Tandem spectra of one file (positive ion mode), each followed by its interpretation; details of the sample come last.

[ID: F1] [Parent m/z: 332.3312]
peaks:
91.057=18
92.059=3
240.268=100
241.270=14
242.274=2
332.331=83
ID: [M]+ of C23H42N; a weak lead is dodecyl-[(4-ethylphenyl)methyl]-dimethylazanium, CCCCCCCCCCCC[N+](C)(C)Cc1ccc(CC)cc1 or something close to it. This scan alone may not settle the call. It comes off at 502 s.
Ranked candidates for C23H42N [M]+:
  dodecyl-[(4-ethylphenyl)methyl]-dimethylazanium, CCCCCCCCCCCC[N+](C)(C)Cc1ccc(CC)cc1 54%
  not listed 46%
Peak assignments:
  m/z 240.268 C16H34N+ (C7H8 lost)
  m/z 332.331 C23H42N+ precursor

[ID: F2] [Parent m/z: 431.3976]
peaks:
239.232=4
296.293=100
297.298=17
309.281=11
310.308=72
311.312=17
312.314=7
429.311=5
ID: Tentative composition C25H52NO4+. What was isolated is the M+1 isotope of that ion. It comes off at 507 s.

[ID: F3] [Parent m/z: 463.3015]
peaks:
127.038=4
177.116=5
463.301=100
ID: Composition C25H44NaO6+; not identified further. Another ion of the same compound would help confirm this. It comes off at 511 s.

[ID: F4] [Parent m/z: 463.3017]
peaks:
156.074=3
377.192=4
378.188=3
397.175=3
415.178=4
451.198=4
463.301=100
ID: Tentative composition C25H44NaO6+. Another ion of the same compound would help confirm this. It comes off at 512 s.

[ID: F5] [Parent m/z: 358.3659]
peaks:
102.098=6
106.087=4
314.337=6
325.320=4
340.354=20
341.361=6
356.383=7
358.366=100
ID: Composition C22H48NO2+; not identified further. This scan alone may not settle the call. It comes off at 515 s.

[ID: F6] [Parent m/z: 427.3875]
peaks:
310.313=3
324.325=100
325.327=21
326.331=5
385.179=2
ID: [M+H]+ of C25H50N2O3; a weak lead is carboxymethyl-dimethyl-[3-(octadecanoylamino)propyl]azanium, CCCCCCCCCCCCCCCCCC(=O)NCCC[N+](C)(C)CC(=O)[O-] or something close to it. It comes off at 518 s.
Ranked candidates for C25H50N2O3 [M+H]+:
  carboxymethyl-dimethyl-[3-(octadecanoylamino)propyl]azanium, CCCCCCCCCCCCCCCCCC(=O)NCCC[N+](C)(C)CC(=O)[O-] 69%
  CC(C)CCCCCCCCCCCCCCC(=O)NCCC[N+](C)(C)CC(=O)[O-] 6%
  not listed 25%
Peak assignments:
  m/z 324.325 C21H42NO+

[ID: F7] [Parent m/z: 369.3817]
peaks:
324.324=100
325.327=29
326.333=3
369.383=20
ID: Likely Stearamidopropyl dimethylamine, CCCCCCCCCCCCCCCCCC(=O)NCCCN(C)C or a close isomer (C23H48N2O, [M+H]+). Likely class: Fatty Acyls. It comes off at 518 s.
Ranked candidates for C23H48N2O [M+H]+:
  Stearamidopropyl dimethylamine, CCCCCCCCCCCCCCCCCC(=O)NCCCN(C)C 80%
  not listed 20%
Peak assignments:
  m/z 324.324 C21H42NO+ (C2H7N lost)
  m/z 369.383 C23H49N2O+ precursor

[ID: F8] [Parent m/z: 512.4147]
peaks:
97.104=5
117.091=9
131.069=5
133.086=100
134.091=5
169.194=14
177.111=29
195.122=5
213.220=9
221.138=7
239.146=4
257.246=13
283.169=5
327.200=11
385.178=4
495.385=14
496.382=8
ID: [M+NH4]+ of C26H54O8; a weak lead is Dodecylheptaglycol, CCCCCCCCCCCCOCCOCCOCCOCCOCCOCCOCCO or something close to it. Likely class: Organooxygen compounds. It comes off at 524 s.
Ranked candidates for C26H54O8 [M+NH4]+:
  Dodecylheptaglycol, CCCCCCCCCCCCOCCOCCOCCOCCOCCOCCOCCO 63%
  not listed 37%
Peak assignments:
  m/z 117.091 C6H13O2+
  m/z 131.069 C6H11O3+
  m/z 169.194 C12H25+
  m/z 195.122 C8H19O5+
  m/z 213.220 C14H29O+
  m/z 221.138 C10H21O5+
  m/z 257.246 C16H33O2+
  m/z 327.200 C14H31O8+
  m/z 495.385 C26H55O8+ (NH3 lost)
  m/z 496.382 C25H54NO8+ (CH4 lost)

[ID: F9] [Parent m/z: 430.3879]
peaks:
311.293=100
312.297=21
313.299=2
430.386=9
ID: [M]+ of C25H52NO4; a weak lead is bis(2-hydroxyethyl)-methyl-(2-octadecanoyloxyethyl)azanium, CCCCCCCCCCCCCCCCCC(=O)OCC[N+](C)(CCO)CCO or something close to it. It comes off at 534 s.
Ranked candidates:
  bis(2-hydroxyethyl)-methyl-(2-octadecanoyloxyethyl)azanium, CCCCCCCCCCCCCCCCCC(=O)OCC[N+](C)(CCO)CCO as [M]+ 62%
  2-(2-prop-2-enoxyethoxy)ethyl octadecanoate, C=CCOCCOCCOC(=O)CCCCCCCCCCCCCCCCC as [M+NH4]+ 4%
  2-[2-[2-(methylamino)ethoxy]ethoxy]ethyl octadecanoate, CCCCCCCCCCCCCCCCCC(=O)OCCOCCOCCNC as [M+H]+ 3%
  not listed 31%
Peak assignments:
  m/z 311.293 C20H39O2+
  m/z 430.386 C25H52NO4+ precursor

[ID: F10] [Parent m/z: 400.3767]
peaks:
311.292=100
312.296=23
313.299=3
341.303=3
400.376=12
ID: [M]+ of C24H50NO3; a weak lead is 2-hydroxyethyl-dimethyl-(2-octadecanoyloxyethyl)azanium, CCCCCCCCCCCCCCCCCC(=O)OCC[N+](C)(C)CCO or something close to it. It comes off at 546 s.
Ranked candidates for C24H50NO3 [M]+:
  2-hydroxyethyl-dimethyl-(2-octadecanoyloxyethyl)azanium, CCCCCCCCCCCCCCCCCC(=O)OCC[N+](C)(C)CCO 59%
  not listed 41%
Peak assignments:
  m/z 311.292 C20H39O2+ (C4H11NO lost)
  m/z 400.376 C24H50NO3+ precursor

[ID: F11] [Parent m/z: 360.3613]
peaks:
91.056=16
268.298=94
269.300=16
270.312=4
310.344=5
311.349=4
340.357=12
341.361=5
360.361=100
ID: [M]+ of C25H46N; a weak lead is Cetalkonium, CCCCCCCCCCCCCCCC[N+](C)(C)Cc1ccccc1 or something close to it. Likely class: Benzene and substituted derivatives. This scan alone may not settle the call. It comes off at 548 s.
Ranked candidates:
  Cetalkonium, CCCCCCCCCCCCCCCC[N+](C)(C)Cc1ccccc1 as [M]+ 61%
  benzyl-diethyl-tetradecylazanium, CCCCCCCCCCCCCC[N+](CC)(CC)Cc1ccccc1 as [M]+ 5%
  N-benzyloctadecan-1-amine, CCCCCCCCCCCCCCCCCCNCc1ccccc1 as [M+H]+ 3%
  not listed 31%
Peak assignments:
  m/z 268.298 C18H38N+ (C7H8 lost)
  m/z 310.344 C21H44N+ (C4H2 lost)
  m/z 360.361 C25H46N+ precursor

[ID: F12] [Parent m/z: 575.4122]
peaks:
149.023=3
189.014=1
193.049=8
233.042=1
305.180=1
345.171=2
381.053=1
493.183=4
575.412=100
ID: Composition C29H60NaO9+; not identified further. Another ion of the same compound would help confirm this. It comes off at 548 s.

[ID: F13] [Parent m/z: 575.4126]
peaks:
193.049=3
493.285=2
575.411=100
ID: Composition C29H60NaO9+; not identified further. Another ion of the same compound would help confirm this. It comes off at 551 s.

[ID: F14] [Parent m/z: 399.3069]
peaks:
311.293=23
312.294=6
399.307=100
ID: [M+Na]+ of C21H44O5; a weak lead is 2-[2-[2-(2-tridecan-7-yloxyethoxy)ethoxy]ethoxy]ethanol, CCCCCCC(CCCCCC)OCCOCCOCCOCCO or something close to it. Likely class: Organooxygen compounds. Another ion of the same compound would help confirm this. It comes off at 553 s.
Peak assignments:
  m/z 311.293 C20H39O2+ (CH5NaO3 lost)
  m/z 399.307 C21H44NaO5+ precursor

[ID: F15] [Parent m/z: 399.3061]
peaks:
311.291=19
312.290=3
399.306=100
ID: [M+Na]+ of C21H44O5; a weak lead is 2-[2-[2-(2-tridecan-7-yloxyethoxy)ethoxy]ethoxy]ethanol, CCCCCCC(CCCCCC)OCCOCCOCCOCCO or something close to it. Likely class: Organooxygen compounds. Another ion of the same compound would help confirm this. It comes off at 554 s.
Peak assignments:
  m/z 311.291 C20H39O2+ (CH5NaO3 lost)
  m/z 399.306 C21H44NaO5+ precursor

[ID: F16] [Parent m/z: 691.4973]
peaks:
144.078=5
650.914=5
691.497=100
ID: Tentative composition C35H72NaO11+. This scan alone may not settle the call. It comes off at 599 s.

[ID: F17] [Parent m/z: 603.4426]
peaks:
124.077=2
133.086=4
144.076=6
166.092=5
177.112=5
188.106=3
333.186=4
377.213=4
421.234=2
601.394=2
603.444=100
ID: Ion C31H64NaO9+, likely [M+Na]+ of C31H64O9; structure open. It comes off at 601 s.
Ranked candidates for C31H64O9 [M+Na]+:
  CCCCCCCCCCCCCCCOCCOCCOCCOCCOCCOCCOCCOCCO 28%
  CCCCCCCCCCCCCOCCOCCOCCOCCOCCOCCOCCOCCOCC 16%
  CCCCCCCCCCCCOCC(C)OCC(C)OCC(C)OCCOCCOCCOCCOCCO 4%
  not listed 52%
Peak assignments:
  m/z 333.186 C14H30NaO7+
  m/z 377.213 C16H34NaO8+
  m/z 603.444 C31H64NaO9+ precursor

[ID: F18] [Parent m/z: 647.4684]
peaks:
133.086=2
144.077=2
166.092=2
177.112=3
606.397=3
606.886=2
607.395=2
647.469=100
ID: Tentative composition C33H68NaO10+. This scan alone may not settle the call. It comes off at 602 s.

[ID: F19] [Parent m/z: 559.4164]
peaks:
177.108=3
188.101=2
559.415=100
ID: Tentative composition C29H60NaO8+. Another ion of the same compound would help confirm this. It comes off at 604 s.

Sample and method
Organism listed for the study: Homo sapiens
Instrument: maXis
Run details: health: no asthma; material: child mattress dust
Study: Mattress Dust
